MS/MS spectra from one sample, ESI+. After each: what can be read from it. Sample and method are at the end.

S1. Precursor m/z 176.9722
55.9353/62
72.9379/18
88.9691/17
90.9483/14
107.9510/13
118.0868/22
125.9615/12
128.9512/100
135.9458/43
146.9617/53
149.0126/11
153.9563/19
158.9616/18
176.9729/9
Reads as inorganic or metal-containing ion. Confidence 0.80. It comes off at 116 s.

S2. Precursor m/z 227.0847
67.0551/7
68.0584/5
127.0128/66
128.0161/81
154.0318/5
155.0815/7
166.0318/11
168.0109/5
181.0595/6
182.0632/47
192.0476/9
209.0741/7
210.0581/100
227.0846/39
Reads as iron adduct ion (FeC9H19N2O+). Confidence 0.84. It comes off at 133 s.

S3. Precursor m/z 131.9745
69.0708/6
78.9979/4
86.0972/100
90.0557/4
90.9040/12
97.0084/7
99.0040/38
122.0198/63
No confident formula. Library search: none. It comes off at 115 s.

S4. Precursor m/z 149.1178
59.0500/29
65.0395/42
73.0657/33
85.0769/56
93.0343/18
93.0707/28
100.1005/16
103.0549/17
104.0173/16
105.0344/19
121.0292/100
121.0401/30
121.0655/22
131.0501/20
Composition C7H17O3+; not identified further. This scan alone may not settle the call. It comes off at 128 s.

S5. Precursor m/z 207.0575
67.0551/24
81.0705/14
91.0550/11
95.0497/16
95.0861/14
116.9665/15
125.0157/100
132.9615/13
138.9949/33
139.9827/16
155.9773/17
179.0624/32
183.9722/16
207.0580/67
Tentative composition C12H12ClO+. Another ion of the same compound would help confirm this. Confidence 0.84. It comes off at 120 s.
Assigned peaks: m/z 207.0580 precursor | m/z 179.0624 C11H12Cl+ loss of CO | m/z 138.9949 C7H4ClO+ loss of C5H8 | m/z 125.0157 C7H6Cl+ loss of C5H6O | m/z 95.0497 C6H7O+ | m/z 91.0550 C7H7+ | m/z 81.0705 C6H9+ | m/z 67.0551 C5H7+

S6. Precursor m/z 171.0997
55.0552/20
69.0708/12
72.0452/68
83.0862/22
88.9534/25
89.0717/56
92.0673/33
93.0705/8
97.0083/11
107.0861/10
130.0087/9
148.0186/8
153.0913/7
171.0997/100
Tentative composition C7H16NaO3+. Another ion of the same compound would help confirm this. It comes off at 129 s.

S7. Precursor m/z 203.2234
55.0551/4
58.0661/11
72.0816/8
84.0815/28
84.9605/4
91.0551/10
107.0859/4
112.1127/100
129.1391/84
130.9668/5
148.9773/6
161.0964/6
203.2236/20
[M+H]+ of C10H26N4, probably Spermine, NCCCNCCCCNCCCN. Confidence 0.88. It comes off at 117 s.
Possible structures for C10H26N4 [M+H]+ (probability): Spermine, NCCCNCCCCNCCCN, p=0.88 | something else, p=0.12
Assigned peaks: m/z 203.2236 precursor | m/z 129.1391 C7H17N2+ (*CCCCNCCCN) | m/z 107.0859 C8H11+ loss of C2H16N4 | m/z 91.0551 C7H7+ | m/z 84.0815 C5H10N+ | m/z 72.0816 C4H10N+ | m/z 58.0661 C3H8N+ | m/z 55.0551 C4H7+

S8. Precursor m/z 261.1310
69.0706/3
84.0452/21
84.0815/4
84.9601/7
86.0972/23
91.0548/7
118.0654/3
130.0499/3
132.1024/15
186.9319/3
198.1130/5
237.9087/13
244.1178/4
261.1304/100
Reads as inorganic or metal-containing ion. This scan alone may not settle the call. Confidence 0.78. It comes off at 118 s.

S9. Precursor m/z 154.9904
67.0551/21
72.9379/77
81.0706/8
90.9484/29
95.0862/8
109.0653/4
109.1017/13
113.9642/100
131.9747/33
Reads as inorganic or metal-containing ion. Confidence 0.80. It comes off at 119 s.

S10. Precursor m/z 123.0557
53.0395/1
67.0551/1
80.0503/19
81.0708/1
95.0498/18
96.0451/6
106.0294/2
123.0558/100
[M+H]+ of C6H6N2O; a weak lead is Nicotinamide, NC(=O)c1cccnc1 or something close to it. Class: Pyridines and derivatives. Confidence 0.68. It comes off at 124 s.
Possible structures for C6H6N2O [M+H]+ (probability): Nicotinamide, NC(=O)c1cccnc1, p=0.48 | something else, p=0.52
Assigned peaks: m/z 123.0558 precursor | m/z 106.0294 C6H4NO+ loss of NH3 | m/z 96.0451 C5H6NO+ loss of HCN | m/z 80.0503 C5H6N+ loss of HNCO | m/z 67.0551 C5H7+ loss of CN2O | m/z 53.0395 C4H5+ loss of C2H2N2O

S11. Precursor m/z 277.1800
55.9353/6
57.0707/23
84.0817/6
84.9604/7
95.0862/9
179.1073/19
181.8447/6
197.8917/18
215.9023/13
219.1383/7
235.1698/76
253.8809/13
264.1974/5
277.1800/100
Tentative composition C17H25O3+. Confidence 0.64. It comes off at 117 s.
Possible structures for C17H24O3 [M+H]+ (probability): (2,6-ditert-butyl-4-formylphenyl) acetate, CC(=O)Oc1c(C(C)(C)C)cc(C=O)cc1C(C)(C)C, p=0.46 | something else, p=0.54
Assigned peaks: m/z 277.1800 precursor | m/z 235.1698 C15H23O2+ loss of C2H2O | m/z 179.1073 C11H15O2+ loss of C6H10O | m/z 95.0862 C7H11+ | m/z 57.0707 C4H9+

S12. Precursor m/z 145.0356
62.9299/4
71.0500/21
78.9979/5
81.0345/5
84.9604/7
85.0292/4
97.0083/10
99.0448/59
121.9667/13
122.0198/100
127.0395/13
No confident formula. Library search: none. It comes off at 124 s.

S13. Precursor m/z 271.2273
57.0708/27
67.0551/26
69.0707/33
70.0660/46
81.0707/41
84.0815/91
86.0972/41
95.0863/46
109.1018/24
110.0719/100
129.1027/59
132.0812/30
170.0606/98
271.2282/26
Small ions: 109.1018 C8H13+, 95.0863 C7H11+, 81.0707 C6H9+, 70.0660 C4H8N+, 69.0707 C5H9+, 67.0551 C5H7+, 57.0708 C4H9+. No confident formula. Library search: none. It comes off at 126 s.

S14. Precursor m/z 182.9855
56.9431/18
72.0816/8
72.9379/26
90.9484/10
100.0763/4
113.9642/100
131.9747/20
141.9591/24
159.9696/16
Reads as inorganic or metal-containing ion. Confidence 0.80. It comes off at 116 s.

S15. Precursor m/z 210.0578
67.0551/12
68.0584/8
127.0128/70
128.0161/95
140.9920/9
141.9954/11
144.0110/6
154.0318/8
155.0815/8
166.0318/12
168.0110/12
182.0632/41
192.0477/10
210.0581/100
Reads as iron adduct ion (FeC9H16NO+). Confidence 0.92. It comes off at 134 s.

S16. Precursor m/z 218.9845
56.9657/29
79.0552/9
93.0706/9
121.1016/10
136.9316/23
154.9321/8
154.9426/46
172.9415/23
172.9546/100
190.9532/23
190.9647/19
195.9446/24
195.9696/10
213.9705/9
Reads as inorganic or metal-containing ion. This scan alone may not settle the call. Confidence 0.78. It comes off at 120 s.

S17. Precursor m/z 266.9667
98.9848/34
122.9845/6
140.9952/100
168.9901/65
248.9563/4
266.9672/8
Tentatively 2,3-Bisphosphoglyceric acid, O=C(O)C(COP(=O)(O)O)OP(=O)(O)O (C3H8O10P2, [M+H]+). Class: Organic phosphonic acids and derivatives. Confidence 0.66. It comes off at 119 s.
Possible structures for C3H8O10P2 [M+H]+ (probability): 2,3-Bisphosphoglyceric acid, O=C(O)C(COP(=O)(O)O)OP(=O)(O)O, p=0.66 | 1,3-Bisphosphoglyceric acid, O=C(OP(=O)(O)O)C(O)COP(=O)(O)O, p=0.09 | (1,2-dihydroxy-3-oxo-3-phosphonooxypropyl)phosphonic acid, O=C(OP(=O)(O)O)C(O)C(O)P(=O)(O)O, p=0.03 | something else, p=0.22
Assigned peaks: m/z 266.9672 precursor | m/z 168.9901 C3H6O6P+ loss of H3PO4 | m/z 140.9952 C2H6O5P+ | m/z 122.9845 C2H4O4P+ | m/z 98.9848 H4O4P+

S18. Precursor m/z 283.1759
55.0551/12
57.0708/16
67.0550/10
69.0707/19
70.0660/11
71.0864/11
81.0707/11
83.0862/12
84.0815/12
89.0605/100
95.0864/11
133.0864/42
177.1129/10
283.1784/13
Small ions: 89.0605 C4H9O2+, 84.0815 C5H10N+, 83.0862 C6H11+, 81.0707 C6H9+, 71.0864 C5H11+, 70.0660 C4H8N+, 69.0707 C5H9+, 67.0550 C5H7+, 57.0708 C4H9+, 55.0551 C4H7+. Formula candidates: C13H23N4O3+ (92% of fragment height). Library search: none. It comes off at 130 s.

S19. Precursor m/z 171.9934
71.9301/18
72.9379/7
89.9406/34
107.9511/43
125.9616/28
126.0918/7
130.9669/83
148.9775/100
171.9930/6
Reads as inorganic or metal-containing ion. Confidence 0.80. It comes off at 125 s.

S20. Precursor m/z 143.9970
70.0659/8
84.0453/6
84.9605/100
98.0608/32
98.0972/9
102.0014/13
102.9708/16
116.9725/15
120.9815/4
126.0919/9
Reads as calcium adduct ion (CaC4H5N2Na+). This scan alone may not settle the call. Confidence 0.78. It comes off at 114 s.

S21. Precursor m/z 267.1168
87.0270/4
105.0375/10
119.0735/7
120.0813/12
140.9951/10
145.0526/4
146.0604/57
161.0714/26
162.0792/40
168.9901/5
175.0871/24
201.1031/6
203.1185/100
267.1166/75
Tentative composition C13H19N2O2S+. This scan alone may not settle the call. Confidence 0.55. It comes off at 132 s.
Assigned peaks: m/z 267.1166 precursor | m/z 203.1185 C12H15N2O+ loss of CH4OS | m/z 201.1031 C12H13N2O+ loss of CH6OS | m/z 175.0871 C10H11N2O+ loss of C3H8OS | m/z 162.0792 C9H10N2O+• | m/z 161.0714 C9H9N2O+ | m/z 146.0604 C9H8NO+ | m/z 120.0813 C8H10N+ | m/z 105.0375 C4H9OS+ | m/z 87.0270 C4H7S+

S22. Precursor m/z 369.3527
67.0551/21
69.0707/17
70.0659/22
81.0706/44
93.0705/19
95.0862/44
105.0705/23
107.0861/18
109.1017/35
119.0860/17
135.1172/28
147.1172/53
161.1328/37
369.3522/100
Small ions: 161.1328 C12H17+, 147.1172 C11H15+, 135.1172 C10H15+, 119.0860 C9H11+, 109.1017 C8H13+, 107.0861 C8H11+, 105.0705 C8H9+, 95.0862 C7H11+, 93.0705 C7H9+, 81.0706 C6H9+, 70.0659 C4H8N+, 69.0707 C5H9+, 67.0551 C5H7+. No confident formula. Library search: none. It comes off at 129 s.

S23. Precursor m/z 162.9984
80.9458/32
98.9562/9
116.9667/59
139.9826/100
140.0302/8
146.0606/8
Reads as inorganic or metal-containing ion. This scan alone may not settle the call. Confidence 0.78. It comes off at 121 s.

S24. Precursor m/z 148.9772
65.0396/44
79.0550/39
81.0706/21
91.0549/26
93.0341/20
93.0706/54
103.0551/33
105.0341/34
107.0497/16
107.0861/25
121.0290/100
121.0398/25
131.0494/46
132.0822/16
No confident formula. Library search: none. It comes off at 119 s.

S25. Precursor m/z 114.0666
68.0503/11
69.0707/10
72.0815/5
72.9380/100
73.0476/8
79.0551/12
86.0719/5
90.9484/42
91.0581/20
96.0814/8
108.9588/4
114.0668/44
Tentative composition C4H8N3O+. This scan alone may not settle the call. It comes off at 116 s.

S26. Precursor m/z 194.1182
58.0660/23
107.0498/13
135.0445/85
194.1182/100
Ion C11H16NO2+, likely [M]+ of C11H16NO2; structure open. Confidence 0.87. It comes off at 125 s.
Possible structures for C11H16NO2 [M]+ (probability): (4-carboxyphenyl)methyl-trimethylazanium, C[N+](C)(C)Cc1ccc(C(=O)O)cc1, p=0.57 | (3-carboxyphenyl)methyl-trimethylazanium, C[N+](C)(C)Cc1cccc(C(=O)O)c1, p=0.06 | something else, p=0.37
Assigned peaks: m/z 194.1182 precursor | m/z 135.0445 C8H7O2+ loss of C3H9N | m/z 107.0498 C7H7O+ loss of C4H9NO | m/z 58.0660 C3H8N+

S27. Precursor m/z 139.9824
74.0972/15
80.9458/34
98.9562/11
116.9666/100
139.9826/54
Reads as inorganic or metal-containing ion. Confidence 0.80. It comes off at 118 s.

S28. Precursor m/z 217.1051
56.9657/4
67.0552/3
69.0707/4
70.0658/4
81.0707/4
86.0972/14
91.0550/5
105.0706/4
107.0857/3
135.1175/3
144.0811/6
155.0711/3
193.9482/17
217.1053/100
Small ions: 107.0857 C8H11+, 105.0706 C8H9+, 91.0550 C7H7+, 86.0972 C5H12N+, 81.0707 C6H9+, 70.0658 C4H8N+, 67.0552 C5H7+. No confident formula. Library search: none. It comes off at 125 s.

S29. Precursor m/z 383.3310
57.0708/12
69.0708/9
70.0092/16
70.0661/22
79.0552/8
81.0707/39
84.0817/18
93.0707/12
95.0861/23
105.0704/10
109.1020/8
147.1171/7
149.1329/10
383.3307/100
Small ions: 149.1329 C11H17+, 147.1171 C11H15+, 109.1020 C8H13+, 105.0704 C8H9+, 95.0861 C7H11+, 93.0707 C7H9+, 84.0817 C5H10N+, 81.0707 C6H9+, 79.0552 C6H7+, 70.0661 C4H8N+, 69.0708 C5H9+, 57.0708 C4H9+. No confident formula. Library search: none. It comes off at 119 s.

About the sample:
Organism or sample type: Mus musculus
Instrument: Q Exactive Plus
Preparation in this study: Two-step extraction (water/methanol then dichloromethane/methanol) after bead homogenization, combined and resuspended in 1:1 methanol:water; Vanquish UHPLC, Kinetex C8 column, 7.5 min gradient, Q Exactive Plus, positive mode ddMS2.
Sample: treatment: influenza A virus infection; extract: methanol-water then dichloromethane-methanol; health: influenza; material: lung tissue; latitude and longitude as deposited: 35.19 N, 97.44 W; method: C8 reverse phase, positive polarity, ddMS2, Q Exactive Plus
Data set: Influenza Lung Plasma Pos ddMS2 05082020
